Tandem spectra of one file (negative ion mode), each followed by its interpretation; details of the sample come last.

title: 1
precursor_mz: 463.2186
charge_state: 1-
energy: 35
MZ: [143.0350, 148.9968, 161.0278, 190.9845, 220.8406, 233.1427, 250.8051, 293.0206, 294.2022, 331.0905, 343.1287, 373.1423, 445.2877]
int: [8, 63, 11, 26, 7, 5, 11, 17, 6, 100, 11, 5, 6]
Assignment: Ion formula probably C21H35O11-. This scan alone may not settle the call. Much of the strong signal is not assigned to this ion. Eluted at 2445 s.

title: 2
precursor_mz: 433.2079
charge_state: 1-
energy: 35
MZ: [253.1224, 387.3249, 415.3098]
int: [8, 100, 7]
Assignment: Ion formula C20H33O10-; adduct and structure open. This scan alone may not settle the call. Much of the strong signal is not assigned to this ion. Eluted at 2448 s.

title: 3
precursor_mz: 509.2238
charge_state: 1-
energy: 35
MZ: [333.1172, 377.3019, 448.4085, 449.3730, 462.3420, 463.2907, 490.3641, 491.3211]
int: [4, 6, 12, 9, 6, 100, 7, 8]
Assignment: Ion formula probably C22H37O13-. Another ion of the same compound would help confirm this. Much of the strong signal is not assigned to this ion. Eluted at 2456 s.

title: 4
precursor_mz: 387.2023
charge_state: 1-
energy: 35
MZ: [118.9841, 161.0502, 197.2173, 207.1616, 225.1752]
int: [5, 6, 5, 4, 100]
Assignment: Ion formula probably C19H31O8-. Another ion of the same compound would help confirm this. Much of the strong signal is not assigned to this ion. Eluted at 2457 s.

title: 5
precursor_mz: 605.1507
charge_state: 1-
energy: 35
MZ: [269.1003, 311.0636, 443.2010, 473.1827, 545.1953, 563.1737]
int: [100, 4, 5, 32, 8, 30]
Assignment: Ion formula probably C28H29O15-. This scan alone may not settle the call. Much of the strong signal is not assigned to this ion. Eluted at 2469 s.

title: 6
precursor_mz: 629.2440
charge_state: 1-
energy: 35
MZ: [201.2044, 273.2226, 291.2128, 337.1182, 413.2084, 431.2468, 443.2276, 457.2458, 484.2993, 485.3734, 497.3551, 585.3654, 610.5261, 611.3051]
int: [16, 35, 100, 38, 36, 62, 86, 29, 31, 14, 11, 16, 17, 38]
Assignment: Ion formula probably C29H41O15-. This scan alone may not settle the call. Eluted at 2472 s.

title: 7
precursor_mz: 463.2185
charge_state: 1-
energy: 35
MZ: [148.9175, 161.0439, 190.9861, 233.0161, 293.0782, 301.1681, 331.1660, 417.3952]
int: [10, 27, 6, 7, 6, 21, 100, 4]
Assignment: Ion formula probably C21H35O11-. This scan alone may not settle the call. Much of the strong signal is not assigned to this ion. Eluted at 2476 s.

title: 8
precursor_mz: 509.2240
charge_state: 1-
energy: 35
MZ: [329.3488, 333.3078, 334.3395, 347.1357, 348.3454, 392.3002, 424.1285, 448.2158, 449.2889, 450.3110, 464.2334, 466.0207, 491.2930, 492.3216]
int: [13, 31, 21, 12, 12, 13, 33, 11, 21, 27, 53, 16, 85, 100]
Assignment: Ion formula probably C22H37O13-. This scan alone may not settle the call. Much of the strong signal is not assigned to this ion. Eluted at 2481 s.

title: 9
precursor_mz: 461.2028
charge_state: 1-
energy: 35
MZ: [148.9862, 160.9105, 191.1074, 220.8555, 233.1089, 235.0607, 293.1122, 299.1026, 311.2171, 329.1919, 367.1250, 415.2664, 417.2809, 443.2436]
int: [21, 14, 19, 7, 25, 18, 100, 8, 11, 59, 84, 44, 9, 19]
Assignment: Ion formula probably C21H33O11-. Another ion of the same compound would help confirm this. Much of the strong signal is not assigned to this ion. Eluted at 2481 s.

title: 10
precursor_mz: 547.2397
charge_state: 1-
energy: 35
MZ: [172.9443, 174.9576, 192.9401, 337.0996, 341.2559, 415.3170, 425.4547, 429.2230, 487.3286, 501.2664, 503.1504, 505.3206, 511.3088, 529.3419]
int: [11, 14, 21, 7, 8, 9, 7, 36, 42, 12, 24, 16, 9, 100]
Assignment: Ion formula probably C25H39O13-. This scan alone may not settle the call. Much of the strong signal is not assigned to this ion. Eluted at 2483 s.

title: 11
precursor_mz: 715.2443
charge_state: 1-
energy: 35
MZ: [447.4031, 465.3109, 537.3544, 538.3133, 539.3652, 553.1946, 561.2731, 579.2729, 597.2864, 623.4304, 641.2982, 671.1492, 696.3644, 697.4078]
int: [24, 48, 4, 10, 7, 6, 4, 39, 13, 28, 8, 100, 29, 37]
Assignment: Ion formula probably C32H43O18-. Much of the strong signal is not assigned to this ion. Eluted at 2486 s.

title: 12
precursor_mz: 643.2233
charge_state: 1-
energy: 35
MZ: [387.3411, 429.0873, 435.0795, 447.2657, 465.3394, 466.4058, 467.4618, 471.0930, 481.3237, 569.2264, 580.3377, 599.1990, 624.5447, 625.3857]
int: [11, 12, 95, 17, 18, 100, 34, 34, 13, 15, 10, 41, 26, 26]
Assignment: Ion formula probably C29H39O16-. This scan alone may not settle the call. Much of the strong signal is not assigned to this ion. Eluted at 2488 s.

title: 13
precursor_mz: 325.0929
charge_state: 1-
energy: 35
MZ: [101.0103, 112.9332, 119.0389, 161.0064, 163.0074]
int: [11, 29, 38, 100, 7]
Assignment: Ion formula probably C15H17O8-. This scan alone may not settle the call. Much of the strong signal is not assigned to this ion. Eluted at 2495 s.

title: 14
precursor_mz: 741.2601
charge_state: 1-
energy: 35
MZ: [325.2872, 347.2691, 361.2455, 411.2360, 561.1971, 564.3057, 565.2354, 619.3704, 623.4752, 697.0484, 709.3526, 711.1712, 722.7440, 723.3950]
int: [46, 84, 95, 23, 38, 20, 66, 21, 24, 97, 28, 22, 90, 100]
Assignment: Ion formula probably C34H45O18-. This scan alone may not settle the call. Much of the strong signal is not assigned to this ion. Eluted at 2497 s.

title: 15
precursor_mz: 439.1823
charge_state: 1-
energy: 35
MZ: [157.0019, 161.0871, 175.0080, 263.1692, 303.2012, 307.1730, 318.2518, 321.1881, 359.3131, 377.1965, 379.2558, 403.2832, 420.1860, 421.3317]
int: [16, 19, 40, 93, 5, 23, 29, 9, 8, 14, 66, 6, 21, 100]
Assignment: Ion formula probably C18H31O12-. This scan alone may not settle the call. Much of the strong signal is not assigned to this ion. Eluted at 2505 s.

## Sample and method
Listed for the study as a whole: Petroselinum crispum, blank sample
Mass spectrometer: LTQ-FT (Thermo Fisher Scientific)
This injection: tissue: shoot; cultivar: Paramount; organism: Petroselinum crispum; treatment: greenhouse grown
Data set: LC-MS analysis of parsley
